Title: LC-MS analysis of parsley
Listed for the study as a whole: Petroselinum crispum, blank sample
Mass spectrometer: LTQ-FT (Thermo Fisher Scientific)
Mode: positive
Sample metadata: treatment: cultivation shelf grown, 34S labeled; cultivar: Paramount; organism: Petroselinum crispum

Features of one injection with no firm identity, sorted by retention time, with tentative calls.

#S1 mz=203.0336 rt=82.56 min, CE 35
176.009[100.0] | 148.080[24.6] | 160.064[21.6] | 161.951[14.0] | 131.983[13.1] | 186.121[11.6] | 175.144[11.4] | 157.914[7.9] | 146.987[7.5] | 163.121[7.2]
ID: Reads as inorganic or metal-containing ion. This scan alone may not settle the call. Estimated probability 0.78.

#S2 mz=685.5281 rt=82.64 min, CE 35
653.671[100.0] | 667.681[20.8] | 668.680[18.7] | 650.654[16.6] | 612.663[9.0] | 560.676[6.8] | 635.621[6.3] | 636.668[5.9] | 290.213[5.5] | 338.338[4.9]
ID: Reads as inorganic or metal-containing ion. Estimated probability 0.65.

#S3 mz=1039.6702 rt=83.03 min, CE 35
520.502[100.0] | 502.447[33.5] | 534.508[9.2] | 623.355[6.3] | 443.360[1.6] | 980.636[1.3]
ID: Best ion formula, uncertain: C52H101N2O14P2+. Another ion of the same compound would help confirm this. Much of the strong signal is not assigned to this ion.

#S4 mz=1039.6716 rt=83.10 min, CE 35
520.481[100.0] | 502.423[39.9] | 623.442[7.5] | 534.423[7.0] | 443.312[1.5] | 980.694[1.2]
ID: Best ion formula, uncertain: C52H101N2O14P2+. Another ion of the same compound would help confirm this. Much of the strong signal is not assigned to this ion.

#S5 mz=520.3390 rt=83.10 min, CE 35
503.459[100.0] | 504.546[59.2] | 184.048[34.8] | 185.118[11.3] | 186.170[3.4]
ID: Best ion formula, uncertain: C26H51NO7P+. This scan alone may not settle the call. Much of the strong signal is not assigned to this ion.

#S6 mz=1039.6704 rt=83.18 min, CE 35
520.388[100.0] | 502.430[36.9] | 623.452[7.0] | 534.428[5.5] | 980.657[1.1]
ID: Best ion formula, uncertain: C52H101N2O14P2+. Another ion of the same compound would help confirm this. Much of the strong signal is not assigned to this ion.

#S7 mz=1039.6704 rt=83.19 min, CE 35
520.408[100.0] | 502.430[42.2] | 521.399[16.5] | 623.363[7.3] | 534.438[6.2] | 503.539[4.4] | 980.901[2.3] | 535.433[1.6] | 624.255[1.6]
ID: Best ion formula, uncertain: C52H101N2O14P2+. Another ion of the same compound would help confirm this. Much of the strong signal is not assigned to this ion.

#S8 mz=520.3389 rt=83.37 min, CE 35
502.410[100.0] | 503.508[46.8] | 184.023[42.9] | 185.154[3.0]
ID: Best ion formula, uncertain: C26H51NO7P+. This scan alone may not settle the call. Much of the strong signal is not assigned to this ion.

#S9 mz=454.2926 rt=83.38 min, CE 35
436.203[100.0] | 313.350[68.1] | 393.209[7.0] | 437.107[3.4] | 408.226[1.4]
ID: Best ion formula, uncertain: C21H45NO7P+. Much of the strong signal is not assigned to this ion.

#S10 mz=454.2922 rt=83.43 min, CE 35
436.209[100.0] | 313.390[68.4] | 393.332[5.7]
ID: Best ion formula, uncertain: C21H45NO7P+. Much of the strong signal is not assigned to this ion.

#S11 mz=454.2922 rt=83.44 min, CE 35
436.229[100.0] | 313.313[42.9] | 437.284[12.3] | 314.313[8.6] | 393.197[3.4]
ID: Best ion formula, uncertain: C21H45NO7P+. This scan alone may not settle the call. Much of the strong signal is not assigned to this ion.

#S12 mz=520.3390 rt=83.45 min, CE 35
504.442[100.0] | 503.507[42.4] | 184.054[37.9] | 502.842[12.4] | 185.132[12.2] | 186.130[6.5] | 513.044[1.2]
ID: Best ion formula, uncertain: C26H51NO7P+. This scan alone may not settle the call. Much of the strong signal is not assigned to this ion.

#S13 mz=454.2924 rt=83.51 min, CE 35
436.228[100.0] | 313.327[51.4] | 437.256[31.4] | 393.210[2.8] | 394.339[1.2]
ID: Best ion formula, uncertain: C21H45NO7P+. Much of the strong signal is not assigned to this ion.

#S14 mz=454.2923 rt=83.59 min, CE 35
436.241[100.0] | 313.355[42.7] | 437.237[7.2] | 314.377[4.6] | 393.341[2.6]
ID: Best ion formula, uncertain: C21H45NO7P+. This scan alone may not settle the call. Much of the strong signal is not assigned to this ion.

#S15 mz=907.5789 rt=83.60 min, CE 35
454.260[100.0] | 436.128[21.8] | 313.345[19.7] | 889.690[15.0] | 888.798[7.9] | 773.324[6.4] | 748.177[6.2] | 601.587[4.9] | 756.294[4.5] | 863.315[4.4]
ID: A weak lead: LPE 16:0, C21H44NO7P, [2M+H]+. Another ion of the same compound would help confirm this. Estimated probability 0.57.
Fragment ions: 436.128 C17H28NO8P2+ | 454.260 C27H36NO5+ | 601.587 C36H77N2O4+

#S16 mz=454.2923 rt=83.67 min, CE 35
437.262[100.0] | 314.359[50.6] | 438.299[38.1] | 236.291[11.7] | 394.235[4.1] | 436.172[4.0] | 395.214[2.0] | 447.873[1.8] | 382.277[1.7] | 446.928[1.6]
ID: Best ion formula, uncertain: C21H45NO7P+. This scan alone may not settle the call.

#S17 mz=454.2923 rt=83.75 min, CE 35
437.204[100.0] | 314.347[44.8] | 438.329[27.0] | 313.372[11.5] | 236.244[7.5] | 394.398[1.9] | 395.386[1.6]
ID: Best ion formula, uncertain: C21H45NO7P+. Much of the strong signal is not assigned to this ion.

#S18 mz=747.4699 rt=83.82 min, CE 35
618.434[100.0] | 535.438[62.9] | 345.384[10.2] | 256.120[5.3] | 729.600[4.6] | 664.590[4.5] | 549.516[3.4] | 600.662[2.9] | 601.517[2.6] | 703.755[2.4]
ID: Formula candidates: C41H68N2O8P+ 0.11. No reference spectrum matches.

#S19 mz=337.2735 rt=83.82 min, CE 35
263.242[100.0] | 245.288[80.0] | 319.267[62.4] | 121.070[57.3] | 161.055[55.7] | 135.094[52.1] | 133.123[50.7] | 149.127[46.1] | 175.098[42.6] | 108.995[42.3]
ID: Best ion formula, uncertain: C21H37O3+. Much of the strong signal is not assigned to this ion.

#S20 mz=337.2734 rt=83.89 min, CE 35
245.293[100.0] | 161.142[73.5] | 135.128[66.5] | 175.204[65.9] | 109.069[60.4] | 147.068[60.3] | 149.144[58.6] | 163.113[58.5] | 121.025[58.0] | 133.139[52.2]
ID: Best ion formula, uncertain: C21H37O3+. This scan alone may not settle the call. Much of the strong signal is not assigned to this ion.

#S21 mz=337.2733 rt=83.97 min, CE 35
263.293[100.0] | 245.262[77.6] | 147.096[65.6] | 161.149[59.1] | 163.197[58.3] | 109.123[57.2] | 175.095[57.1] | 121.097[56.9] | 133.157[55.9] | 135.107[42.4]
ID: Best ion formula, uncertain: C21H37O3+. Much of the strong signal is not assigned to this ion.

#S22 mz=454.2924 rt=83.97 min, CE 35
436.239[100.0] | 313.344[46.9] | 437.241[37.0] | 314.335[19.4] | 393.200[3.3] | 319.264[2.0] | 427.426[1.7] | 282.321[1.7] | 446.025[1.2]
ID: Best ion formula, uncertain: C21H45NO7P+. This scan alone may not settle the call. Much of the strong signal is not assigned to this ion.

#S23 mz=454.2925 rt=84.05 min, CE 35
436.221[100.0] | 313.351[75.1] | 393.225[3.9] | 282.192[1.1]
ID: Best ion formula, uncertain: C21H45NO7P+. This scan alone may not settle the call. Much of the strong signal is not assigned to this ion.

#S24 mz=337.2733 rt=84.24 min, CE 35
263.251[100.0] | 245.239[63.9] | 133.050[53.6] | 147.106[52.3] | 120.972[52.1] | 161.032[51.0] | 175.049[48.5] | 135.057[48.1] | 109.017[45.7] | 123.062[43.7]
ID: Best ion formula, uncertain: C21H37O3+. This scan alone may not settle the call. Much of the strong signal is not assigned to this ion.

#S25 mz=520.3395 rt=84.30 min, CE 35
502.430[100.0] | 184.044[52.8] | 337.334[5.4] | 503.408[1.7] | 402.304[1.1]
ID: Best ion formula, uncertain: C26H51NO7P+. Much of the strong signal is not assigned to this ion.

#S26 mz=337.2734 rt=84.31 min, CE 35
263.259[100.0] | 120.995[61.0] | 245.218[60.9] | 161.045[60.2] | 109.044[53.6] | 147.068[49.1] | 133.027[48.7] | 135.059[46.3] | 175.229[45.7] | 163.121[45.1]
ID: Best ion formula, uncertain: C21H37O3+. This scan alone may not settle the call. Much of the strong signal is not assigned to this ion.

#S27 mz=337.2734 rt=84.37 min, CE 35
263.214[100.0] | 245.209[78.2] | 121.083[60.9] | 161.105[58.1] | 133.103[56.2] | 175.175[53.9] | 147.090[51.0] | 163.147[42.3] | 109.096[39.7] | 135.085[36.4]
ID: Best ion formula, uncertain: C21H37O3+. Much of the strong signal is not assigned to this ion.

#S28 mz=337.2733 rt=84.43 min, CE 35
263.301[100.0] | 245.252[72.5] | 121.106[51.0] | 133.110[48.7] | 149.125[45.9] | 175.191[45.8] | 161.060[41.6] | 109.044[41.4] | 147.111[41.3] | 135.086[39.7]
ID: Best ion formula, uncertain: C21H37O3+. This scan alone may not settle the call. Much of the strong signal is not assigned to this ion.

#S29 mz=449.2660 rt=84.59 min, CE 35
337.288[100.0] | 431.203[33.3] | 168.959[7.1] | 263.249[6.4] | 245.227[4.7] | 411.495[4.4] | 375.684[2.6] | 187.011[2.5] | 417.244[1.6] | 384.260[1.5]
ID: Best ion formula, uncertain: C22H42O7P+. This scan alone may not settle the call.

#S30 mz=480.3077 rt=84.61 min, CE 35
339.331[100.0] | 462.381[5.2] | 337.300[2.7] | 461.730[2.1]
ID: Best ion formula, uncertain: C23H47NO7P+. This scan alone may not settle the call. Much of the strong signal is not assigned to this ion.

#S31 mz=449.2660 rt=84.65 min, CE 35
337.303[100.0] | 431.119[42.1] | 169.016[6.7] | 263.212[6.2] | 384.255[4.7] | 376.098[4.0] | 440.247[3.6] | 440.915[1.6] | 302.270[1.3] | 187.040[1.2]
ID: Best ion formula, uncertain: C22H42O7P+. This scan alone may not settle the call. Much of the strong signal is not assigned to this ion.

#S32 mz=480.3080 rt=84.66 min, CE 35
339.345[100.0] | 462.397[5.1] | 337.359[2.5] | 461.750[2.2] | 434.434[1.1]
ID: Best ion formula, uncertain: C23H47NO7P+. This scan alone may not settle the call.

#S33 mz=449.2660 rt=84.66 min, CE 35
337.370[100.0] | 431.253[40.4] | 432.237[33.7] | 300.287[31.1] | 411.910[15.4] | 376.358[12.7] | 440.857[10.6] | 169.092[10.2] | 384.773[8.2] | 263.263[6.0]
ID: Best ion formula, uncertain: C22H42O7P+. This scan alone may not settle the call. Much of the strong signal is not assigned to this ion.

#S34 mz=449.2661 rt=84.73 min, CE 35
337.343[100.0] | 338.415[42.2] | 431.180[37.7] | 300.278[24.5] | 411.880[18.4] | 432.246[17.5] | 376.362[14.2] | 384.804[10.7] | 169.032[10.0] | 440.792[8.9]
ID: Best ion formula, uncertain: C22H42O7P+. This scan alone may not settle the call. Much of the strong signal is not assigned to this ion.
